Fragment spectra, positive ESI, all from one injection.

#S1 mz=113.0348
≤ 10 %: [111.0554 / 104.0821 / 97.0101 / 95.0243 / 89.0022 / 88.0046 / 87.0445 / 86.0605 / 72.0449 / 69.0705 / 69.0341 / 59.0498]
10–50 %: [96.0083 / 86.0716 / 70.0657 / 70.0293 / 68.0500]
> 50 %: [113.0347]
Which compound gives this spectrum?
[M+H]+ of C4H4N2O2; best candidate, uncertain: Uracil, O=c1cc[nH]c(=O)[nH]1. tR 153 s.
Peak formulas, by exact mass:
- 70.0293: C3H4NO+ loss of HNCO
- 95.0243: C4H3N2O+ loss of H2O
- 96.0083: C4H2NO2+ loss of NH3
- 113.0347: precursor
Possible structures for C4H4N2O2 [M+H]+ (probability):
- 55% Uracil, O=c1cc[nH]c(=O)[nH]1
- 45% something else

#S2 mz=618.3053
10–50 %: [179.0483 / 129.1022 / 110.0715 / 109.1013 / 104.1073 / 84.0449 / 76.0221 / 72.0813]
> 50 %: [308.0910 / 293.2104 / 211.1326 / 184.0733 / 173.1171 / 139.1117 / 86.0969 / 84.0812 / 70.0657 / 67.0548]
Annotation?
Fragments with one fitting formula: 110.0715 C5H8N3+, 109.1013 C8H13+, 104.1073 C5H14NO+, 86.0969 C5H12N+, 84.0812 C5H10N+, 84.0449 C4H6NO+, 72.0813 C4H10N+, 70.0657 C4H8N+, 67.0548 C5H7+. Often a marker: 110.0715 (histidine immonium), 104.1073 (choline), 84.0812 (lysine or pipecolate immonium); isomers are possible. No confident formula. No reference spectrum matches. tR 154 s.

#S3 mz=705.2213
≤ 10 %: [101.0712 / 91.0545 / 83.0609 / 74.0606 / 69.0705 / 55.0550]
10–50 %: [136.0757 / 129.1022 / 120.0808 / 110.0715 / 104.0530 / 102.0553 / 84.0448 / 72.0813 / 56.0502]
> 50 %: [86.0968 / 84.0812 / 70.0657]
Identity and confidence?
Fragments with one fitting formula: 120.0808 C8H10N+, 110.0715 C5H8N3+, 102.0553 C4H8NO2+, 101.0712 C4H9N2O+, 91.0545 C7H7+, 86.0968 C5H12N+, 84.0812 C5H10N+, 84.0448 C4H6NO+, 83.0609 C4H7N2+, 74.0606 C3H8NO+, 72.0813 C4H10N+, 70.0657 C4H8N+, 69.0705 C5H9+, 56.0502 C3H6N+, 55.0550 C4H7+. Often a marker: 120.0808 (phenylalanine immonium), 110.0715 (histidine immonium), 84.0812 (lysine or pipecolate immonium); isomers are possible. No confident formula. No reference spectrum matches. tR 154 s.

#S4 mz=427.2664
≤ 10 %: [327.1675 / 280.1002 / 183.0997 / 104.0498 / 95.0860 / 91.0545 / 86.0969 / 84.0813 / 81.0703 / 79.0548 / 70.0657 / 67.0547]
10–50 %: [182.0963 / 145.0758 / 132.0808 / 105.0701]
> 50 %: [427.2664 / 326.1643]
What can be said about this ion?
Ion formula C21H40NaO7+; adduct and structure open. This ion alone may not settle the call. Some main peaks are unassigned, so the spectrum may be mixed. tR 155 s.

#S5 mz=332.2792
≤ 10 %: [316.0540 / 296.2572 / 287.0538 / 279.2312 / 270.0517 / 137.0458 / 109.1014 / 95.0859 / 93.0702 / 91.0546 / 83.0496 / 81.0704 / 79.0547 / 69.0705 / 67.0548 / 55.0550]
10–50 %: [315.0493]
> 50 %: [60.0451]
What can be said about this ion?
Likely formula C18H37NO4 ([M+H]+, ion C18H38NO4+). tR 155 s.
Peak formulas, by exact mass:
- 55.0550: C4H7+
- 60.0451: C2H6NO+
- 67.0548: C5H7+
- 81.0704: C6H9+
- 91.0546: C7H7+
- 95.0859: C7H11+
- 279.2312: C18H31O2+ loss of 2 H2O + NH3

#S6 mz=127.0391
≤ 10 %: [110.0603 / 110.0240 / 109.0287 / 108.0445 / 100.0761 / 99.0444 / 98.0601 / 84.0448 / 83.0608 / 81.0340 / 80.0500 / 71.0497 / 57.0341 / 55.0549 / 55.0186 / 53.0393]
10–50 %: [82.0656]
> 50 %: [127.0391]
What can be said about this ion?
Tentative composition C6H7O3+. tR 156 s.

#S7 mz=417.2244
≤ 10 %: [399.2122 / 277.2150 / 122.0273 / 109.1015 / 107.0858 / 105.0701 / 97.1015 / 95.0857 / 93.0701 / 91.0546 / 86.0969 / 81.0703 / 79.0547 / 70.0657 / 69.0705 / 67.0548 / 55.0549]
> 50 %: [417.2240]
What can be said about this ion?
Fragments with one fitting formula: 109.1015 C8H13+, 107.0858 C8H11+, 105.0701 C8H9+, 97.1015 C7H13+, 95.0857 C7H11+, 93.0701 C7H9+, 91.0546 C7H7+, 86.0969 C5H12N+, 81.0703 C6H9+, 79.0547 C6H7+, 70.0657 C4H8N+, 69.0705 C5H9+, 67.0548 C5H7+, 55.0549 C4H7+. Often a marker: 91.0546 (benzyl or tropylium), 70.0657 (proline immonium); isomers are possible. Candidate ion formulas, none certain: C19H33N2O8+, score 0.12. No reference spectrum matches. tR 158 s.

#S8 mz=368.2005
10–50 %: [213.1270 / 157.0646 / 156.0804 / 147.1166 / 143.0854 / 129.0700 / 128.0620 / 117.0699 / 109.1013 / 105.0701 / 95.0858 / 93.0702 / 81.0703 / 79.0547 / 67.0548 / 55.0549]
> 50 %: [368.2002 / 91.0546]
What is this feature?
Tentative composition C26H26NO+. tR 159 s.
Peak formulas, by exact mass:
- 55.0549: C4H7+
- 67.0548: C5H7+
- 79.0547: C6H7+
- 81.0703: C6H9+
- 91.0546: C7H7+
- 93.0702: C7H9+
- 95.0858: C7H11+
- 105.0701: C8H9+
- 109.1013: C8H13+
- 117.0699: C9H9+
- 128.0620: C10H8+•
- 129.0700: C10H9+
- 143.0854: C11H11+
- 147.1166: C11H15+
- 156.0804: C11H10N+
- 157.0646: C11H9O+
- 213.1270: C15H17O+ loss of C11H9N
- 368.2002: precursor

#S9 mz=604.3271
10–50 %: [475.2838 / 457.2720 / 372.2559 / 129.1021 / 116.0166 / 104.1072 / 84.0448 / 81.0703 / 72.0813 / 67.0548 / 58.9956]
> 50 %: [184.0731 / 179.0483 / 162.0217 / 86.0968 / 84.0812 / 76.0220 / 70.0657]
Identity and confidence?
Fragments with one fitting formula: 104.1072 C5H14NO+, 86.0968 C5H12N+, 84.0812 C5H10N+, 84.0448 C4H6NO+, 81.0703 C6H9+, 72.0813 C4H10N+, 70.0657 C4H8N+, 67.0548 C5H7+. Often a marker: 104.1072 (choline), 84.0812 (lysine or pipecolate immonium), 84.0448 (glutamate or glutamine fragment); isomers are possible. No confident formula. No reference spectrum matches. tR 159 s.

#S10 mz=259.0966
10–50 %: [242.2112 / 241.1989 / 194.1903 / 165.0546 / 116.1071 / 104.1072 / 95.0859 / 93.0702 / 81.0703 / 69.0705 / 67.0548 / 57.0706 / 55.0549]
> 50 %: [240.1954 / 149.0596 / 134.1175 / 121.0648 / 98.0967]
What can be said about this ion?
Ion formula C15H15O4+; adduct and structure open. tR 159 s.

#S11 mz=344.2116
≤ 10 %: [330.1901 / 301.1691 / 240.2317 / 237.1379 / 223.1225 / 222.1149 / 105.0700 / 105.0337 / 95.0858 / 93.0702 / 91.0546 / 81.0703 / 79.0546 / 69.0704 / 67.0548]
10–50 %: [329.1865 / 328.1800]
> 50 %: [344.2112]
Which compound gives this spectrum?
Tentative composition C23H26N3+. tR 160 s.
Peak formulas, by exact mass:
- 67.0548: C5H7+
- 69.0704: C5H9+
- 79.0546: C6H7+
- 81.0703: C6H9+
- 91.0546: C7H7+
- 93.0702: C7H9+
- 95.0858: C7H11+
- 105.0700: C8H9+
- 223.1225: C15H15N2+ loss of C8H11N
- 237.1379: C16H17N2+ loss of C7H9N
- 301.1691: C21H21N2+ loss of C2H5N
- 328.1800: C22H22N3+ loss of CH4
- 344.2112: precursor
Possible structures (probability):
- 28% Methyl violet 2B free base, CN(C)c1ccc(C(=C2C=CC(=N)C=C2)c2ccc(N(C)C)cc2)cc1 as [M+H]+
- 7% CNc1ccc(C(=C2C=CC(=[N+](C)C)C=C2)c2ccc(NC)cc2)cc1 as [M]+ (in silico)
- 65% something else

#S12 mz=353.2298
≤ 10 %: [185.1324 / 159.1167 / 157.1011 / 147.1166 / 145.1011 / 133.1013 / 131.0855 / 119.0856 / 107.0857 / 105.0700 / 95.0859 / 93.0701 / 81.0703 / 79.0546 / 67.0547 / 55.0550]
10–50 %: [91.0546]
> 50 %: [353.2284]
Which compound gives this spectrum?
Fragments with one fitting formula: 159.1167 C12H15+, 157.1011 C12H13+, 147.1166 C11H15+, 145.1011 C11H13+, 133.1013 C10H13+, 131.0855 C10H11+, 119.0856 C9H11+, 107.0857 C8H11+, 105.0700 C8H9+, 95.0859 C7H11+, 93.0701 C7H9+, 91.0546 C7H7+, 81.0703 C6H9+, 79.0546 C6H7+, 67.0547 C5H7+, 55.0550 C4H7+. Often a marker: 91.0546 (benzyl or tropylium); isomers are possible. No confident formula. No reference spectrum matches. tR 160 s.

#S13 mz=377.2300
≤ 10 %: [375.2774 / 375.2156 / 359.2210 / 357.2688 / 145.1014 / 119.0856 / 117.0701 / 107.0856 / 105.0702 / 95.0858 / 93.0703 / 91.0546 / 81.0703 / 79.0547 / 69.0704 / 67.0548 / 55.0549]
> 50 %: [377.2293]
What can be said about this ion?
Neutral losses: H2O to 359.2210. Fragments with one fitting formula: 145.1014 C11H13+, 119.0856 C9H11+, 117.0701 C9H9+, 107.0856 C8H11+, 105.0702 C8H9+, 95.0858 C7H11+, 93.0703 C7H9+, 91.0546 C7H7+, 81.0703 C6H9+, 79.0547 C6H7+, 69.0704 C5H9+, 67.0548 C5H7+, 55.0549 C4H7+. Often a marker: 91.0546 (benzyl or tropylium); isomers are possible. No confident formula. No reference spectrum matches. tR 161 s.

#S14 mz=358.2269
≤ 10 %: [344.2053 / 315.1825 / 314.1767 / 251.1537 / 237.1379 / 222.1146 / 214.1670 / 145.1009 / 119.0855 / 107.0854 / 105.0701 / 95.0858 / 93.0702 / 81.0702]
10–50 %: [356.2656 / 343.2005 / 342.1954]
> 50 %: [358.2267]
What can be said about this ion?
Tentative composition C24H28N3+. tR 162 s.
Peak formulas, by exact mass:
- 81.0702: C6H9+
- 105.0701: C8H9+
- 119.0855: C9H11+
- 237.1379: C16H17N2+ loss of C8H11N
- 342.1954: C23H24N3+ loss of CH4
- 358.2267: precursor
Possible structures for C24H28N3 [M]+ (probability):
- 30% CNc1ccc(C(=C2C=CC(=[N+](C)C)C=C2)c2ccc(N(C)C)cc2)cc1
- 70% something else

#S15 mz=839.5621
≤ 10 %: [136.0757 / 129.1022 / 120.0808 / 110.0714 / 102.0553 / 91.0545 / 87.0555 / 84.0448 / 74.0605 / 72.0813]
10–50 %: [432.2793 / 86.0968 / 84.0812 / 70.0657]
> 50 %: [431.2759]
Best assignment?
Fragments with one fitting formula: 120.0808 C8H10N+, 110.0714 C5H8N3+, 86.0968 C5H12N+, 84.0812 C5H10N+, 84.0448 C4H6NO+, 72.0813 C4H10N+, 70.0657 C4H8N+. Often a marker: 84.0812 (lysine or pipecolate immonium), 70.0657 (proline immonium); isomers are possible. No confident formula. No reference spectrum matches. tR 163 s.

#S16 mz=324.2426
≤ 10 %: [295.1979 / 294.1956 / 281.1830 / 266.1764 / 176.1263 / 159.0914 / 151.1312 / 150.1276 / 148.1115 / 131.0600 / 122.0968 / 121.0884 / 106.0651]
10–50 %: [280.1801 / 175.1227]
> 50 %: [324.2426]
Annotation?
Likely 4-[4-(diethylamino)benzenecarboximidoyl]-N,N-diethylaniline, CCN(CC)c1ccc(C(=N)c2ccc(N(CC)CC)cc2)cc1 (C21H29N3, [M+H]+). Likely class: Benzene and substituted derivatives. tR 163 s.
Peak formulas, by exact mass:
- 122.0968: C8H12N+
- 131.0600: C8H7N2+ loss of C13H23N
- 150.1276: C10H16N+ (*c1ccc(N(CC)CC)cc1)
- 175.1227: C11H15N2+ (*C(=N)c1ccc(N(CC)CC)cc1)
- 280.1801: C18H22N3+ loss of C3H8
- 294.1956: C19H24N3+ loss of C2H6
- 324.2426: precursor
Possible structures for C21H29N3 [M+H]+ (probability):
- 72% 4-[4-(diethylamino)benzenecarboximidoyl]-N,N-diethylaniline, CCN(CC)c1ccc(C(=N)c2ccc(N(CC)CC)cc2)cc1
- 3% 4-[[4-(diethylamino)phenyl]iminomethyl]-N,N-diethylaniline, CCN(CC)c1ccc(C=Nc2ccc(N(CC)CC)cc2)cc1
- 25% something else

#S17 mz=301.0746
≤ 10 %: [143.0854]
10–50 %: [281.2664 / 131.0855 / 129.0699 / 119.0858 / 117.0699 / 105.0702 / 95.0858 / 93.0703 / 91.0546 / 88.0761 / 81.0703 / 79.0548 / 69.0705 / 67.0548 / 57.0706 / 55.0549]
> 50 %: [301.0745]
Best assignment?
Fragments with one fitting formula: 143.0854 C11H11+, 131.0855 C10H11+, 129.0699 C10H9+, 119.0858 C9H11+, 117.0699 C9H9+, 105.0702 C8H9+, 95.0858 C7H11+, 93.0703 C7H9+, 91.0546 C7H7+, 88.0761 C4H10NO+, 81.0703 C6H9+, 79.0548 C6H7+, 69.0705 C5H9+, 67.0548 C5H7+, 57.0706 C4H9+, 55.0549 C4H7+. Often a marker: 91.0546 (benzyl or tropylium); isomers are possible. No confident formula. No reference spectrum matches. tR 164 s.

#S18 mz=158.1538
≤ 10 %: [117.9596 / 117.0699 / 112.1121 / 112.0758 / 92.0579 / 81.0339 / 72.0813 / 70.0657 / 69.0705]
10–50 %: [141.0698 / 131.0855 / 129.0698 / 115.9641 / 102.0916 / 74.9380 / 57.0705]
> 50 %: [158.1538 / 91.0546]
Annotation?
Likely formula C9H19NO ([M+H]+, ion C9H20NO+). Some main peaks are unassigned, so the spectrum may be mixed. tR 165 s.

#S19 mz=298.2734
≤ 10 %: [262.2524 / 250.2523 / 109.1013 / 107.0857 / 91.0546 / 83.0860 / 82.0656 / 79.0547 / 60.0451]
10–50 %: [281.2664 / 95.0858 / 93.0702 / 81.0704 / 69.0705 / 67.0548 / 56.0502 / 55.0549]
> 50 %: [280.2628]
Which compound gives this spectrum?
Probably SPB 18:2;O2, C18H35NO2, as [M+H]+. tR 165 s.
Peak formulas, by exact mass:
- 55.0549: C4H7+
- 56.0502: C3H6N+
- 60.0451: C2H6NO+
- 67.0548: C5H7+
- 69.0705: C5H9+
- 79.0547: C6H7+
- 81.0704: C6H9+
- 82.0656: C5H8N+
- 83.0860: C6H11+
- 91.0546: C7H7+
- 93.0702: C7H9+
- 95.0858: C7H11+
- 107.0857: C8H11+ loss of C10H25NO2
- 109.1013: C8H13+ loss of C10H23NO2
- 250.2523: C17H32N+ loss of CH4O2
- 262.2524: C18H32N+ loss of 2 H2O
- 280.2628: C18H34NO+ loss of H2O

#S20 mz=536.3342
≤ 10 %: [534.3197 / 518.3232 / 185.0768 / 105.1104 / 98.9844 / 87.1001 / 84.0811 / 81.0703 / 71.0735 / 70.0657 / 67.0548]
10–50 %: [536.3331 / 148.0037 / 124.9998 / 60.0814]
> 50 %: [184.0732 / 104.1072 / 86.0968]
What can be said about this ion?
Likely formula C26H50NO8P ([M+H]+, ion C26H51NO8P+). Likely class: Glycerophospholipids. tR 165 s.
Peak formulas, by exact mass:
- 60.0814: C3H10N+
- 86.0968: C5H12N+
- 98.9844: H4O4P+
- 104.1072: C5H14NO+
- 124.9998: C2H6O4P+
- 184.0732: C5H15NO4P+
- 518.3232: C26H49NO7P+ loss of H2O
- 536.3331: precursor

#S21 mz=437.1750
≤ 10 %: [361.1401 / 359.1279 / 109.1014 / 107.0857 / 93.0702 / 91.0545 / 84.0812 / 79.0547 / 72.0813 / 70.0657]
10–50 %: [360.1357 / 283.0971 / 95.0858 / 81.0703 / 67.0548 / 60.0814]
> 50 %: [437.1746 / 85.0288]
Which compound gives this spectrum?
Neutral losses: C6H6 to 359.1279. Fragments with one fitting formula: 109.1014 C8H13+, 107.0857 C8H11+, 95.0858 C7H11+, 93.0702 C7H9+, 91.0545 C7H7+, 85.0288 C4H5O2+, 84.0812 C5H10N+, 81.0703 C6H9+, 79.0547 C6H7+, 72.0813 C4H10N+, 70.0657 C4H8N+, 67.0548 C5H7+, 60.0814 C3H10N+. Often a marker: 85.0288 (the acylcarnitine marker); isomers are possible. No confident formula. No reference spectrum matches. tR 165 s.

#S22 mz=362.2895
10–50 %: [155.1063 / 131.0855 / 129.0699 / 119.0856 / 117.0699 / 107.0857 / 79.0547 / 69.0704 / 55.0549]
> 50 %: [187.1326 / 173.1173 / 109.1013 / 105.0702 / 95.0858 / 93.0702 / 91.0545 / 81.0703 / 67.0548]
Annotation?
Likely formula C19H36O5 ([M+NH4]+, ion C19H40NO5+). Likely class: Fatty Acyls. tR 167 s.
Peak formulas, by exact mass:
- 55.0549: C4H7+
- 67.0548: C5H7+
- 69.0704: C5H9+
- 79.0547: C6H7+
- 81.0703: C6H9+
- 91.0545: C7H7+
- 93.0702: C7H9+
- 95.0858: C7H11+
- 105.0702: C8H9+
- 107.0857: C8H11+
- 109.1013: C8H13+
- 117.0699: C9H9+
- 119.0856: C9H11+
- 129.0699: C10H9+
- 131.0855: C10H11+
- 155.1063: C9H15O2+
- 173.1173: C9H17O3+ loss of C10H23NO2
- 187.1326: C10H19O3+ loss of C9H21NO2

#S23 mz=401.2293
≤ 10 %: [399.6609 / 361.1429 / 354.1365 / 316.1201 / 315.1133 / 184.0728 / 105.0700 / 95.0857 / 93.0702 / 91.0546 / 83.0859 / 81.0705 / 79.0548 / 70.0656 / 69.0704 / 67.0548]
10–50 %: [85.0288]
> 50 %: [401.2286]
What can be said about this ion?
Fragments with one fitting formula: 105.0700 C8H9+, 95.0857 C7H11+, 93.0702 C7H9+, 91.0546 C7H7+, 85.0288 C4H5O2+, 83.0859 C6H11+, 81.0705 C6H9+, 79.0548 C6H7+, 70.0656 C4H8N+, 69.0704 C5H9+, 67.0548 C5H7+. Often a marker: 91.0546 (benzyl or tropylium); isomers are possible. No confident formula. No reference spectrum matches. tR 167 s.

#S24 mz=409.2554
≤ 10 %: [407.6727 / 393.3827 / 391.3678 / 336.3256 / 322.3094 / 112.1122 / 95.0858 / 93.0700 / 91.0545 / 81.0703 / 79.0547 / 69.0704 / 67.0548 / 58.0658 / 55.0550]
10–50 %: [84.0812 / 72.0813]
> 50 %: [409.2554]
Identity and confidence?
Fragments with one fitting formula: 112.1122 C7H14N+, 95.0858 C7H11+, 93.0700 C7H9+, 91.0545 C7H7+, 84.0812 C5H10N+, 81.0703 C6H9+, 79.0547 C6H7+, 72.0813 C4H10N+, 69.0704 C5H9+, 67.0548 C5H7+, 58.0658 C3H8N+, 55.0550 C4H7+. Often a marker: 84.0812 (lysine or pipecolate immonium); isomers are possible. No confident formula. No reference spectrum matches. tR 167 s.

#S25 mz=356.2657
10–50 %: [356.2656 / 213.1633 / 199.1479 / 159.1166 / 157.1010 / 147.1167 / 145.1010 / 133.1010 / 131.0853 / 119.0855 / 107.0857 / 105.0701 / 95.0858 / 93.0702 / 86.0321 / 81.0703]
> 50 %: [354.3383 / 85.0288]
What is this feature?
Fragments with one fitting formula: 159.1166 C12H15+, 147.1167 C11H15+, 145.1010 C11H13+, 133.1010 C10H13+, 131.0853 C10H11+, 119.0855 C9H11+, 107.0857 C8H11+, 105.0701 C8H9+, 95.0858 C7H11+, 93.0702 C7H9+, 85.0288 C4H5O2+, 81.0703 C6H9+. No confident formula. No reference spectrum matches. tR 167 s.

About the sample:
Organism or sample type: Mus musculus
Instrument: Q Exactive Plus
Study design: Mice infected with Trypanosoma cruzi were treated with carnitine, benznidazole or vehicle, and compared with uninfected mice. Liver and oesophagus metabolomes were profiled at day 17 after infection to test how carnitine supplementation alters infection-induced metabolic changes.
Sample: time: 17 days after infection; method: C8 column, positive mode, Q Exactive Plus; strain: C3H/HeJ; material: oesophagus; treatment: infected, vehicle (water); health: acute Chagas disease
Dataset: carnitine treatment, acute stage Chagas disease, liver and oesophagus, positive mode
